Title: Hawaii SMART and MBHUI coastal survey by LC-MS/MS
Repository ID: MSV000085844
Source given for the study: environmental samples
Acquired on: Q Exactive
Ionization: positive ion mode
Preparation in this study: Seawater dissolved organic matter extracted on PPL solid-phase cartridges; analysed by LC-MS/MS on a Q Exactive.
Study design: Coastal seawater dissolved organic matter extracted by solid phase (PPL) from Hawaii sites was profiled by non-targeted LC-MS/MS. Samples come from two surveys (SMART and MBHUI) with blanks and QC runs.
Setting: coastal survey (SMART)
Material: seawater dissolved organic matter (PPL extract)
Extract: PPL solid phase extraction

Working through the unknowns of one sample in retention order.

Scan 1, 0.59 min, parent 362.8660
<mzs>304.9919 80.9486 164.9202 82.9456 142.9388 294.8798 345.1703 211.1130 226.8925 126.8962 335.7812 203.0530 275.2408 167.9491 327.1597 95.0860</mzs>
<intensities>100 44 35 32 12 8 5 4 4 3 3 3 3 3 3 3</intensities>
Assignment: Reads as inorganic or metal-containing ion.

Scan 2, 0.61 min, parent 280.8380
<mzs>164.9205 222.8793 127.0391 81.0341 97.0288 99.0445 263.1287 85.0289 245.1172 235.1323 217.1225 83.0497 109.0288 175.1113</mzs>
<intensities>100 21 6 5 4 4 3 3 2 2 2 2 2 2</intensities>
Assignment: Reads as inorganic or metal-containing ion.

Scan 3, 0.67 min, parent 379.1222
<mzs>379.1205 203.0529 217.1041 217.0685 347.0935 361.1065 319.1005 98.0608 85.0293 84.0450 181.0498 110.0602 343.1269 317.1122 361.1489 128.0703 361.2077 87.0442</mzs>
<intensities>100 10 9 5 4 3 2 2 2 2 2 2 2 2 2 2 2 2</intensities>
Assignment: Low-mass fragments fit 110.0602 C6H8NO+, 87.0442 C4H7O2+, 84.0450 C4H6NO+.

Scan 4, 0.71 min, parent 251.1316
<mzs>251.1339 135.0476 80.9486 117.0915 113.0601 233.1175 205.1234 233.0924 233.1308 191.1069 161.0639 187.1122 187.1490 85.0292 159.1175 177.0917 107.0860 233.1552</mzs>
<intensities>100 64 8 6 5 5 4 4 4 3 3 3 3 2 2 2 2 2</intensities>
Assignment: Low-mass fragments fit 117.0915 C6H13O2+. Candidate ion formulas, none certain: C11H23O4S+ (score 0.26, explains 44%).

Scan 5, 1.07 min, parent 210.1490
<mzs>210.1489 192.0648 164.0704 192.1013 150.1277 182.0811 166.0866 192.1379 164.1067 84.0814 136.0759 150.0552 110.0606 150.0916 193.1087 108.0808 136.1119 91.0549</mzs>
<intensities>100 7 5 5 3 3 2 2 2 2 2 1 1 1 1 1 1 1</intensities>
<assignment>"C12H20NO2+ precursor" "" "" "" "C10H16N+ (C2H4O2 lost)" "" "C9H12NO2+ (C3H8 lost)" "C12H18NO+ (H2O lost)" "C10H14NO+ (C2H6O lost)" "C5H10N+ (C7H10O2 lost)" "C8H10NO+ (C4H10O lost)" "" "C6H8NO+ (C6H12O lost)" "C9H12NO+ (C3H8O lost)" "" "C7H10N+ (C5H10O2 lost)" "C9H14N+ (C3H6O2 lost)" "C7H7+ (C5H13NO2 lost)"</assignment>
Assignment: Ion C12H20NO2+, likely [M+H]+ of C12H19NO2; structure open.

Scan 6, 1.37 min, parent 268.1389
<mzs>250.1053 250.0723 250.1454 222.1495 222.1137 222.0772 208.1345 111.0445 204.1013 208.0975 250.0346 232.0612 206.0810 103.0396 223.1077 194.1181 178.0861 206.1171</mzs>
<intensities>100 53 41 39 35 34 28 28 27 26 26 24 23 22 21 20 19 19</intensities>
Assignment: Ion formula probably C10H22NO7+. A better scan would help confirm this.

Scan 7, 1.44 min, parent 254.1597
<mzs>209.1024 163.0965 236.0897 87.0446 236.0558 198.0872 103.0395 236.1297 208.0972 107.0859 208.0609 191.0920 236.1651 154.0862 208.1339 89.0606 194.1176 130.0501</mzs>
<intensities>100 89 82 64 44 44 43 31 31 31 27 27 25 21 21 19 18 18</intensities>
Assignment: Composition C10H24NO6+; not identified further. A better scan would help confirm this.

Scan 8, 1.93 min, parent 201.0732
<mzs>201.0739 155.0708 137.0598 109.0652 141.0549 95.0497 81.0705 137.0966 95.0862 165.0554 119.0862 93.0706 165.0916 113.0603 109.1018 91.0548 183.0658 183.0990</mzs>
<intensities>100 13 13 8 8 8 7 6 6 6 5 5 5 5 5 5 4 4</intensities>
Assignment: Low-mass fragments fit 91.0548 C7H7+.
